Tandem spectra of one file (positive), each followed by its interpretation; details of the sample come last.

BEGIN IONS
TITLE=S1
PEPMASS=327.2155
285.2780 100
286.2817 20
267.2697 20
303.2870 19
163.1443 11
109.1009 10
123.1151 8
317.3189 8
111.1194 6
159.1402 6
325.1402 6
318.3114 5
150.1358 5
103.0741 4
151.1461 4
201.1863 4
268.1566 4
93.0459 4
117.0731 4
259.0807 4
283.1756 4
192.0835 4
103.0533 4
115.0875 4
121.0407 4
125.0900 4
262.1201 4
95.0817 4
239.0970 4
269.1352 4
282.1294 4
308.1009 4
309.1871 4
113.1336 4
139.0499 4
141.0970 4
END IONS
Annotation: Best ion formula, uncertain: C18H31O5+. The call may need more than this one scan. Much of the strong signal is not assigned to this ion. It comes off at 2.2 min.

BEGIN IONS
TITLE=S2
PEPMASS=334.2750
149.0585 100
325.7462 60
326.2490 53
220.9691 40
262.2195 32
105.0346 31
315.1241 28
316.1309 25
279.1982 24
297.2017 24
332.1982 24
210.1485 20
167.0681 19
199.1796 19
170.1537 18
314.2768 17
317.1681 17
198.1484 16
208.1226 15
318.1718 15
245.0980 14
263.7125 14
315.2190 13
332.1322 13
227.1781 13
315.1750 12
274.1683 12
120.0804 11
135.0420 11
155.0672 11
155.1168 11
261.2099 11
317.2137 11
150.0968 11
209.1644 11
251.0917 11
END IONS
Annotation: Best ion formula, uncertain: C21H36NO2+. Much of the strong signal is not assigned to this ion. It comes off at 3.7 min.

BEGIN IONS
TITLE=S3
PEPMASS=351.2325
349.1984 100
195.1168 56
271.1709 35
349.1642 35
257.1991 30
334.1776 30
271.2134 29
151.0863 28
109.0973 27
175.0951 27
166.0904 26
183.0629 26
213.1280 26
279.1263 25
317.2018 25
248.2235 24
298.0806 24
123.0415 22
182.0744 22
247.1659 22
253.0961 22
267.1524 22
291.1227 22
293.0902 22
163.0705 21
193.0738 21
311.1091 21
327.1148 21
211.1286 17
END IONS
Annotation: Best ion formula, uncertain: C22H32NaO2+. This ion alone may not settle the call. It comes off at 3.8 min.

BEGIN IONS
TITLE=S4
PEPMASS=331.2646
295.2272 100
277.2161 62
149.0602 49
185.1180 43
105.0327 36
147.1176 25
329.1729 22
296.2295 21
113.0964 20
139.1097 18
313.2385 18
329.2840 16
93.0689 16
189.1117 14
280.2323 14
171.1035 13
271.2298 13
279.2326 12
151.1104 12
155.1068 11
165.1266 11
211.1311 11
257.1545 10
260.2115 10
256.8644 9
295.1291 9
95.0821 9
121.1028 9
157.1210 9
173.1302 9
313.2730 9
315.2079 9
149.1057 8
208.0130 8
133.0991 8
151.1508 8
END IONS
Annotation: Best ion formula, uncertain: C22H35O2+. This scan alone may not settle the call. It comes off at 4.8 min.

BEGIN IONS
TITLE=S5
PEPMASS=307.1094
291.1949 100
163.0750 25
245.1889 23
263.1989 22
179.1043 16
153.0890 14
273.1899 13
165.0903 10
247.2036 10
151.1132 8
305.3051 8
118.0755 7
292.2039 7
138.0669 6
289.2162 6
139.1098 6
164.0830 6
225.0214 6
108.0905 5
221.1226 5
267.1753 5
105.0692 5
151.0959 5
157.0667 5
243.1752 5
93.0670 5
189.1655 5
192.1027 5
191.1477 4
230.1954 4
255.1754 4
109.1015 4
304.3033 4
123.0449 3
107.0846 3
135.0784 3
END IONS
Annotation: Best ion formula, uncertain: C18H15N2O3+. The call may need more than this one scan. Much of the strong signal is not assigned to this ion. It comes off at 5.8 min.

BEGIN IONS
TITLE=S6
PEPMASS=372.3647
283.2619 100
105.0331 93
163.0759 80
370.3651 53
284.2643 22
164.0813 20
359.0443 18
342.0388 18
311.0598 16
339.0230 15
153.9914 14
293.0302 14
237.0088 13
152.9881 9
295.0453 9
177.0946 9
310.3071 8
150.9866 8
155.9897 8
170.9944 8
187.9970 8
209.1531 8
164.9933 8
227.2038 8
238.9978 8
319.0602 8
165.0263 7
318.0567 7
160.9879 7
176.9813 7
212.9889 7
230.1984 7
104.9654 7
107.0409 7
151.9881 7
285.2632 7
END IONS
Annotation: Best ion formula, uncertain: C22H47N2O2+. The selected precursor is its M+1 isotope peak. It comes off at 6.1 min.

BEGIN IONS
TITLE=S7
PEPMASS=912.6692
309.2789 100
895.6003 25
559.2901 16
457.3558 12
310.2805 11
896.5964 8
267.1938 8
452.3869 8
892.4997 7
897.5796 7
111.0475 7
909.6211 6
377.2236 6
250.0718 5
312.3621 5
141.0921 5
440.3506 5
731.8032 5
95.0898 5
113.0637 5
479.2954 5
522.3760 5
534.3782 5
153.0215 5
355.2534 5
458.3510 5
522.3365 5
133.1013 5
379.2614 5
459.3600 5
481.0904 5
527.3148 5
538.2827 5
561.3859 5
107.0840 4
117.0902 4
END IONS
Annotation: Best ion formula, uncertain: C49H96NNaO10P+. This ion alone may not settle the call. Confidence 0.66. It comes off at 7.5 min.
Assigned peaks: 117.0902 = C6H13O2+; 133.1013 = C10H13+; 141.0921 = C8H13O2+; 309.2789 = C20H37O2+; 312.3621 = C21H46N+; 522.3365 = C27H49NNaO7+

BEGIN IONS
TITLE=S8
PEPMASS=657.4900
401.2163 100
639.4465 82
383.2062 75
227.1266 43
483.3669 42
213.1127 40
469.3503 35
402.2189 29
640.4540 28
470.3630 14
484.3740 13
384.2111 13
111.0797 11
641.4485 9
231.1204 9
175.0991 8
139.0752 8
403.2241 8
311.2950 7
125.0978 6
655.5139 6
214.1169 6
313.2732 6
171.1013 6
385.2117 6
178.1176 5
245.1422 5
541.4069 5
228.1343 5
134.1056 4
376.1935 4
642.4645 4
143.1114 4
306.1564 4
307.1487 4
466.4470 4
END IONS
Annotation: Best ion formula, uncertain: C37H69O9+. This ion alone may not settle the call. Confidence 0.90. It comes off at 8.1 min.
Assigned peaks: 111.0797 = C7H11O+; 139.0752 = C8H11O2+; 171.1013 = C9H15O3+; 213.1127 = C11H17O4+; 227.1266 = C12H19O4+; 231.1204 = C11H19O5+; 311.2950 = C20H39O2+; 313.2732 = C19H37O3+; 401.2163 = C20H33O8+; 469.3503 = C27H49O6+; 483.3669 = C28H51O6+; 541.4069 = C31H57O7+

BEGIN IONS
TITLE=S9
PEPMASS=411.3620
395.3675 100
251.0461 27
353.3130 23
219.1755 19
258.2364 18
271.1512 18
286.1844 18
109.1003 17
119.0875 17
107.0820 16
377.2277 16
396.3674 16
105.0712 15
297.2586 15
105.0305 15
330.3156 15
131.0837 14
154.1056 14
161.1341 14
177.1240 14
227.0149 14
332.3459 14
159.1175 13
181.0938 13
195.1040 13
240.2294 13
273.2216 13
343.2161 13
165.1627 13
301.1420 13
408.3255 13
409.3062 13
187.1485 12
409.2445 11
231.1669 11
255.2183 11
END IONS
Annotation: Best ion formula, uncertain: C29H47O+. This ion alone may not settle the call. Much of the strong signal is not assigned to this ion. It comes off at 8.4 min.

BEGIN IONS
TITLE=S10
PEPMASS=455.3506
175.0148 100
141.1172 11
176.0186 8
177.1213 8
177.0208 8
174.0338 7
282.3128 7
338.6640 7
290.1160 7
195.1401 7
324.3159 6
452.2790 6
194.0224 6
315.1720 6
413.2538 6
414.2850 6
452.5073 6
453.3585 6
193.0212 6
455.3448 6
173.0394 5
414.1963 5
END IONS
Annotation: Best ion formula, uncertain: C30H47O3+. This ion alone may not settle the call. Much of the strong signal is not assigned to this ion. It comes off at 8.8 min.

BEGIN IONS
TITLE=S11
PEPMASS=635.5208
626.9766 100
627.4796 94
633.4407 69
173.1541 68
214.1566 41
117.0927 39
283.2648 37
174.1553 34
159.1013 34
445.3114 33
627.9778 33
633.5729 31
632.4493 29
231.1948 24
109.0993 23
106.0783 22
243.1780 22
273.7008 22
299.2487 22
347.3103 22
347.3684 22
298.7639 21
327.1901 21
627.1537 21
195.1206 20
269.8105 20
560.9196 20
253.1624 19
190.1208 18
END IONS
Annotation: Best ion formula, uncertain: C39H71O6+. This scan alone may not settle the call. It comes off at 9.0 min.

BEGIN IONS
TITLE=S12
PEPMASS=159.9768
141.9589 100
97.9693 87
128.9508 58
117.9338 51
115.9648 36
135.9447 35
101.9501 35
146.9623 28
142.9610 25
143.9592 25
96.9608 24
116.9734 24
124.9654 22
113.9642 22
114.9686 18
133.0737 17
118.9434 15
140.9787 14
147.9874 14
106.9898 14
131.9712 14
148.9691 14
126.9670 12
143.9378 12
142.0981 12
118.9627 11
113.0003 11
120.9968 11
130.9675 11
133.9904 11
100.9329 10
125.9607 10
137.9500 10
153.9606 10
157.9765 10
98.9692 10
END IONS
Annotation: Likely inorganic or metal-containing ion. This scan alone may not settle the call. Confidence 0.73. It comes off at 9.9 min.

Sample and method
Organism: Homo sapiens
Instrument: maXis
Study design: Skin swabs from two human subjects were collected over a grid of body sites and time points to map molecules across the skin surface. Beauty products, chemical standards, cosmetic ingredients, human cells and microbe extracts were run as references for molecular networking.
Material: skin swab
Project: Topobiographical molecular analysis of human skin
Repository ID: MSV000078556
